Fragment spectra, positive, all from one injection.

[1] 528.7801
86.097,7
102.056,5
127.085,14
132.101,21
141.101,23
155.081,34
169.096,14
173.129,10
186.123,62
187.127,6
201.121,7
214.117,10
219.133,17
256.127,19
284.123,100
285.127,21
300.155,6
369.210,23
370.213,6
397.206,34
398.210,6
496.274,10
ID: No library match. No confident formula. Fragments with one fitting formula: 102.056 C4H8NO2+, 86.097 C5H12N+. RT 224 s.

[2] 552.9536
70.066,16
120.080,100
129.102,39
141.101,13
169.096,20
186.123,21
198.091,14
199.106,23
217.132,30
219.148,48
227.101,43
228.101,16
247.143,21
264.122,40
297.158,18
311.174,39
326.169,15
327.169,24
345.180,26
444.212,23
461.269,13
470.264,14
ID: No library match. No confident formula. Fragments with one fitting formula: 120.080 C8H10N+, 70.066 C4H8N+. Often a marker: 120.080 (phenylalanine immonium), 70.066 (proline immonium); isomers are possible. RT 225 s.

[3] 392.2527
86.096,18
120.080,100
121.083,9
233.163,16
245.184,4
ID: [M+H]+ of C21H33N3O4; a weak lead is Phe-Leu-Ile, CCC(C)C(NC(=O)C(CC(C)C)NC(=O)C(N)Cc1ccccc1)C(=O)O or something close to it. Class: Polypeptides. RT 228 s.
Peaks:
  86.096: C5H12N+
  120.080: C8H10N+
  233.163: C14H21N2O+
  245.184: C12H25N2O3+

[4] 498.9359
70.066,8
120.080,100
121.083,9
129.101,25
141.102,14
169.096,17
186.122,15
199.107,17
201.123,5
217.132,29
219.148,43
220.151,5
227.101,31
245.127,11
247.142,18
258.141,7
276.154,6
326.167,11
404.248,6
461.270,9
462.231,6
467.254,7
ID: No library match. No confident formula. Fragments with one fitting formula: 120.080 C8H10N+, 70.066 C4H8N+. Often a marker: 120.080 (phenylalanine immonium); isomers are possible. RT 229 s.

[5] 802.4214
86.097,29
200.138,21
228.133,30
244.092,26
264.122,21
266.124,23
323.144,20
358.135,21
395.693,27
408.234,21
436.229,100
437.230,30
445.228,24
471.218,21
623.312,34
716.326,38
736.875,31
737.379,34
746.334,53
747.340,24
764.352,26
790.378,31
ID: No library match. No confident formula. Fragments with one fitting formula: 86.097 C5H12N+. Often a marker: 86.097 (leucine or isoleucine immonium); isomers are possible. RT 229 s.

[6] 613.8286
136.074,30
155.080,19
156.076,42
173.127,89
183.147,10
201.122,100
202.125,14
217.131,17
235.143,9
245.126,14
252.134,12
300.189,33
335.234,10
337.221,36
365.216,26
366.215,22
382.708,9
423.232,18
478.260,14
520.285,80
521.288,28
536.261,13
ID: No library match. No confident formula. RT 230 s.

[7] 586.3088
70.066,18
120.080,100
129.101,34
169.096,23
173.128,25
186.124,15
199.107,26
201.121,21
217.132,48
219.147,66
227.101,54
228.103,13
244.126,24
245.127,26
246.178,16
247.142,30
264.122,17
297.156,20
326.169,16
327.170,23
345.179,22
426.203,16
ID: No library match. No confident formula. Fragments with one fitting formula: 70.066 C4H8N+. Often a marker: 70.066 (proline immonium); isomers are possible. RT 232 s.

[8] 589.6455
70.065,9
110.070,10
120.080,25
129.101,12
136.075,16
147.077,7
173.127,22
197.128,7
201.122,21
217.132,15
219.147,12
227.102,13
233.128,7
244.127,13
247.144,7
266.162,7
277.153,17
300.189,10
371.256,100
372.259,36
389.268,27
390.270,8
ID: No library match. No confident formula. Fragments with one fitting formula: 120.080 C8H10N+, 70.065 C4H8N+. Often a marker: 120.080 (phenylalanine immonium); isomers are possible. RT 234 s.

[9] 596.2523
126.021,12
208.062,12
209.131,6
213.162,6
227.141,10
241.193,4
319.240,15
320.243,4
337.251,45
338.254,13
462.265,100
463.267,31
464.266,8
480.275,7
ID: [M+H]+ of C26H45NO10S2; a weak lead is 3-Sulfocholyltaurine, CC(CCC(=O)NCCS(=O)(=O)O)C1CCC2C3C(O)CC4CC(OS(=O)(=O)O)CCC4(C)C3CC(O)C12C or something close to it. RT 238 s.
Peaks:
  126.021: C2H8NO3S+
  208.062: C7H14NO4S+
  209.131: C16H17+
  213.162: C16H21+
  227.141: C16H19O+
  241.193: C18H25+
  319.240: C24H31+
  337.251: C24H33O+
Chance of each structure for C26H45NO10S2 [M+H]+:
  3-Sulfocholyltaurine, CC(CCC(=O)NCCS(=O)(=O)O)C1CCC2C3C(O)CC4CC(OS(=O)(=O)O)CCC4(C)C3CC(O)C12C 0.40
  CC(CCC(=O)NCCS(=O)(=O)O)C1CCC2C3C(OS(=O)(=O)O)CC4CC(O)CCC4(C)C3CC(O)C12C 0.13
  CC(CCC(=O)NCCS(=O)(=O)O)C1CCC2C3C(OS(=O)(=O)O)C(O)C4CC(O)CCC4(C)C3CCC12C 0.06
  other 0.41

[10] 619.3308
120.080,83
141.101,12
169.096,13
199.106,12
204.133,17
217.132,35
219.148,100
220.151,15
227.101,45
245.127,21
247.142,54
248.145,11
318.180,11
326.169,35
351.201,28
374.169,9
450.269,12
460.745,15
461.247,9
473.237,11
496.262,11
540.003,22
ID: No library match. No confident formula. Fragments with one fitting formula: 120.080 C8H10N+. Often a marker: 120.080 (phenylalanine immonium); isomers are possible. RT 241 s.

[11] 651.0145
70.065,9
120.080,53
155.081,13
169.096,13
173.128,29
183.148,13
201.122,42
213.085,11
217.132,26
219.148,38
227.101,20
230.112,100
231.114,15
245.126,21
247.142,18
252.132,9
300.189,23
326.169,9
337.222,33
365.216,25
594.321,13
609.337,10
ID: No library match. No confident formula. Fragments with one fitting formula: 120.080 C8H10N+, 70.065 C4H8N+. Often a marker: 120.080 (phenylalanine immonium); isomers are possible. RT 243 s.

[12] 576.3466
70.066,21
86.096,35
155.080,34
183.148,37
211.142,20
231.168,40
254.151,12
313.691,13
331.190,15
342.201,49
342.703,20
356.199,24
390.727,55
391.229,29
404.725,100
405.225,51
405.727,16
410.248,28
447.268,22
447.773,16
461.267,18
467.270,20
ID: Tentative composition C28H46N7O6+. This spectrum alone may not be enough to confirm it. RT 245 s.
Peaks:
  70.066: C4H8N+
  86.096: C5H12N+
  183.148: C10H19N2O+
  331.190: C20H27O4+
  391.229: C15H31N6O6+
  410.248: C18H32N7O4+
  447.268: C22H35N6O4+
  461.267: C26H33N6O2+

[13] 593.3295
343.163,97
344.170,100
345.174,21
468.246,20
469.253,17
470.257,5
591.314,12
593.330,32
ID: Ion C33H45N4O6+, likely [M+H]+ of C33H44N4O6; structure open. Class: Tetrapyrroles and derivatives. RT 248 s.
Peaks:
  343.163: C19H23N2O4+
  468.246: C26H34N3O5+
  469.253: C28H37O6+
  593.330: precursor
Chance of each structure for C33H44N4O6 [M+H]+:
  CCC1=C(C)C(=O)NC1CC1=NC(=Cc2[nH]c(CC3NC(=O)C(CC)C3C)c(C)c2CCC(=O)O)C(CCC(=O)O)=C1C (in silico) 0.12
  CCC=C(C)C(Cc1[nH]c(C=C2N=C(CC3NC(=O)C(C)=C3CC)C(C)=C2CCC(=O)O)c(CCC(=O)O)c1C)NC=O 0.04
  other 0.84

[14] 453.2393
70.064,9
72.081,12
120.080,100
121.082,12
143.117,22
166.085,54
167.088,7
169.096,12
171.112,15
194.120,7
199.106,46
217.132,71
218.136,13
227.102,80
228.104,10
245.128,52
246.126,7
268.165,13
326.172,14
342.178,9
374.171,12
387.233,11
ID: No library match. No confident formula. Fragments with one fitting formula: 120.080 C8H10N+, 72.081 C4H10N+, 70.064 C4H8N+. Often a marker: 120.080 (phenylalanine immonium); isomers are possible. RT 248 s.

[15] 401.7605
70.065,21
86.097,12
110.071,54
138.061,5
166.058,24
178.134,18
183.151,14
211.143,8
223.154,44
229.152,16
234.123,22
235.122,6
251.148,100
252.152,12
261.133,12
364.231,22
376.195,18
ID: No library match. No confident formula. Fragments with one fitting formula: 86.097 C5H12N+, 70.065 C4H8N+. Often a marker: 70.065 (proline immonium); isomers are possible. RT 249 s.

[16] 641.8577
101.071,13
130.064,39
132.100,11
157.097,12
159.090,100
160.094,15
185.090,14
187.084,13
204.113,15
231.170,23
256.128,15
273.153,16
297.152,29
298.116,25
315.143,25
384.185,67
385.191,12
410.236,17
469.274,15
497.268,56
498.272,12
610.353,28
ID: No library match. No confident formula. Fragments with one fitting formula: 101.071 C4H9N2O+. RT 256 s.

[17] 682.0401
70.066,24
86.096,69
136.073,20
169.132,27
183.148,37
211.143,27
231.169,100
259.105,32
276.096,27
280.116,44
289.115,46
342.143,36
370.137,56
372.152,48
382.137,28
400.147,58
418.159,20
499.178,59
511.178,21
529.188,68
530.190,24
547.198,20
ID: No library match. No confident formula. Fragments with one fitting formula: 86.096 C5H12N+, 70.066 C4H8N+. Often a marker: 86.096 (leucine or isoleucine immonium), 70.066 (proline immonium); isomers are possible. RT 263 s.

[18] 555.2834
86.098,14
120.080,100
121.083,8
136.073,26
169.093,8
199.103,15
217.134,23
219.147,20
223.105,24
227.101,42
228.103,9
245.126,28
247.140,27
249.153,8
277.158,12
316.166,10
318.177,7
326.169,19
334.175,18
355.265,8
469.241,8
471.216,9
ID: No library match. No confident formula. RT 264 s.

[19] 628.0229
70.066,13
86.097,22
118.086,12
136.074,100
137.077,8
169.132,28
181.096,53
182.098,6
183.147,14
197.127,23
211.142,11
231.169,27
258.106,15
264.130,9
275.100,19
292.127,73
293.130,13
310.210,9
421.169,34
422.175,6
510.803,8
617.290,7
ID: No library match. No confident formula. Fragments with one fitting formula: 118.086 C5H12NO2+, 86.097 C5H12N+, 70.066 C4H8N+. Often a marker: 86.097 (leucine or isoleucine immonium); isomers are possible. RT 265 s.

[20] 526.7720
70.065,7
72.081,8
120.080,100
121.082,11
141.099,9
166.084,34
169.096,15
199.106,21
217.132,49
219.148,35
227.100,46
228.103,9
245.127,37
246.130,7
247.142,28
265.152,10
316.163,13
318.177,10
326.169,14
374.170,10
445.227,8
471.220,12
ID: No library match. No confident formula. Fragments with one fitting formula: 72.081 C4H10N+, 70.065 C4H8N+. RT 267 s.

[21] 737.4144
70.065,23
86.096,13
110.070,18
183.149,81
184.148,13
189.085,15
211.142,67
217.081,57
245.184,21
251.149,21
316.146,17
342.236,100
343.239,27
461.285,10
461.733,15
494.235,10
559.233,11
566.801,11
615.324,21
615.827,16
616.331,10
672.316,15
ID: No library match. No confident formula. Fragments with one fitting formula: 86.096 C5H12N+, 70.065 C4H8N+. Often a marker: 70.065 (proline immonium); isomers are possible. RT 269 s.

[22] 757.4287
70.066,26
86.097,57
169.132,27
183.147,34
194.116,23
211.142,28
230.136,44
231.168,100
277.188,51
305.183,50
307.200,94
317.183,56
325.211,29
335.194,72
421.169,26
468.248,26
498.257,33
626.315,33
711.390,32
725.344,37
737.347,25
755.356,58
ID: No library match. No confident formula. Precursor loses C2H6O to 711.390. Fragments with one fitting formula: 86.097 C5H12N+, 70.066 C4H8N+. Often a marker: 86.097 (leucine or isoleucine immonium), 70.066 (proline immonium); isomers are possible. RT 273 s.

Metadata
Source: Mus musculus
MS platform: impact
Method: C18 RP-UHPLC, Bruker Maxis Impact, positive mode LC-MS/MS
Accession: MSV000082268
